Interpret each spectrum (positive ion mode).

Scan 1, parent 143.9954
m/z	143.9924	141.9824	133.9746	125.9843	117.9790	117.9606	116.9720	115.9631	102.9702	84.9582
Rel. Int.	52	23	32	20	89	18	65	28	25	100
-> Reads as inorganic or metal-containing ion. (p = 0.80). Retention time: 882 s.

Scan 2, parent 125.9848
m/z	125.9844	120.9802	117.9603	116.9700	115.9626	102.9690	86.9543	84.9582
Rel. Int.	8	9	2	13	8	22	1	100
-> Likely calcium adduct ion: CaC3H4NO2+. (p = 0.89). Retention time: 882 s.

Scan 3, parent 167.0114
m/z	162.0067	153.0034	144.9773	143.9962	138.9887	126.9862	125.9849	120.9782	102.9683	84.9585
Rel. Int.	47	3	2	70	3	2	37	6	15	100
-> Reads as inorganic or metal-containing ion. (p = 0.80). Retention time: 882 s.

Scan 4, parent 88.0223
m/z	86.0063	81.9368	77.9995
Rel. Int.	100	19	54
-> The ion is C3H6NS+. A better scan would help confirm this. Retention time: 884 s.

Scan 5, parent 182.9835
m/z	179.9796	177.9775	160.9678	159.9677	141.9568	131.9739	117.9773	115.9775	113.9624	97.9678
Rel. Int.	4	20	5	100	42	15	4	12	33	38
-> Reads as inorganic or metal-containing ion. (p = 0.80). Retention time: 885 s.

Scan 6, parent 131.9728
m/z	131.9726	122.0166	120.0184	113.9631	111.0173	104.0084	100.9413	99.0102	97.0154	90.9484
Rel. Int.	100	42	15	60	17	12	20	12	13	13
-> Likely iron adduct ion: FeC2H6NO2+. A better scan would help confirm this. (p = 0.93). Retention time: 886 s.

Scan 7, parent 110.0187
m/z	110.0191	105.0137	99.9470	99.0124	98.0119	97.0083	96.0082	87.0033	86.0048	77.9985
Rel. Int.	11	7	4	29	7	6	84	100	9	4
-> Likely magnesium adduct ion: MgC2H7O2Na+. (p = 0.81). Retention time: 886 s.

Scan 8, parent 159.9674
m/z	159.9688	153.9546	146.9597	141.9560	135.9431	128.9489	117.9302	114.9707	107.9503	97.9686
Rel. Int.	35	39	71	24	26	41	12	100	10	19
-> Reads as inorganic or metal-containing ion. (p = 0.80). Retention time: 889 s.

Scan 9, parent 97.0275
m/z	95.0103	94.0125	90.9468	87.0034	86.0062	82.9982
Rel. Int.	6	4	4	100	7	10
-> Tentative composition C5H5O2+. A better scan would help confirm this. Much of the strong signal is not assigned to this ion. Retention time: 892 s.

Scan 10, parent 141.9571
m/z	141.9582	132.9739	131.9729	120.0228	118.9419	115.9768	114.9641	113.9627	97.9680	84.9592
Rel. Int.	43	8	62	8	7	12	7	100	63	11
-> Reads as inorganic or metal-containing ion. (p = 0.80). Retention time: 893 s.

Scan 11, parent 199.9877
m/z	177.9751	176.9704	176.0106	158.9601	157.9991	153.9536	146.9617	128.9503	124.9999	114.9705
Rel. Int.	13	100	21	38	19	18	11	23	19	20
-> Reads as inorganic or metal-containing ion. (p = 0.80). Retention time: 893 s.

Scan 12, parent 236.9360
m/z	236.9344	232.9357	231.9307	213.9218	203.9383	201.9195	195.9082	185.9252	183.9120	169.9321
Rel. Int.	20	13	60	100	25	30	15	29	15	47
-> Reads as inorganic or metal-containing ion. A better scan would help confirm this. (p = 0.76). Retention time: 896 s.

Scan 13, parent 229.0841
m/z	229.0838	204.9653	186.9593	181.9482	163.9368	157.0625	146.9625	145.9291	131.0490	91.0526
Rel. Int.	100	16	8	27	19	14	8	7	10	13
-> The ion is C14H13O3+. A better scan would help confirm this. Retention time: 897 s.

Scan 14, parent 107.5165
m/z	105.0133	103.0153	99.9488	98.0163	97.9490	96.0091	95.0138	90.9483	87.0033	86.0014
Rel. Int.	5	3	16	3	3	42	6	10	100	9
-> No formula scored well. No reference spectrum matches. Retention time: 898 s.

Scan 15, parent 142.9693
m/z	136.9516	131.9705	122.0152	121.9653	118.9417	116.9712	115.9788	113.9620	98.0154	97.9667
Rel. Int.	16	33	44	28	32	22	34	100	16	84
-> Reads as inorganic or metal-containing ion. (p = 0.80). Retention time: 900 s.

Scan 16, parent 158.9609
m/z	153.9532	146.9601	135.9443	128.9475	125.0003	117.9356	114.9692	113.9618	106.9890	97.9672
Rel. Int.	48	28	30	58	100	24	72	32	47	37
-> Reads as inorganic or metal-containing ion. (p = 0.80). Retention time: 900 s.

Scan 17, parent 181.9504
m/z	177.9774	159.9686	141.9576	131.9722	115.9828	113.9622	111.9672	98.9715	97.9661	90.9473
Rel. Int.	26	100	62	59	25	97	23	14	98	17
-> Reads as inorganic or metal-containing ion. (p = 0.80). Retention time: 900 s.

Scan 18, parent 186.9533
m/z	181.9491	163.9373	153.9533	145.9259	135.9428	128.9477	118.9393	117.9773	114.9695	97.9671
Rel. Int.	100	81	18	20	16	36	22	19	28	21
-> Reads as inorganic or metal-containing ion. (p = 0.80). Retention time: 901 s.

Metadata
Source: Citrus sinensis
Instrument: maXis 4G
Preparation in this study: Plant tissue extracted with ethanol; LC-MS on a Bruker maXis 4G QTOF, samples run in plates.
Material: Leaf
Health: Sick
Strain: Parson Brown
Genotype: rootstock: Sour Orange
Hlb disease rating: 3.5
Study: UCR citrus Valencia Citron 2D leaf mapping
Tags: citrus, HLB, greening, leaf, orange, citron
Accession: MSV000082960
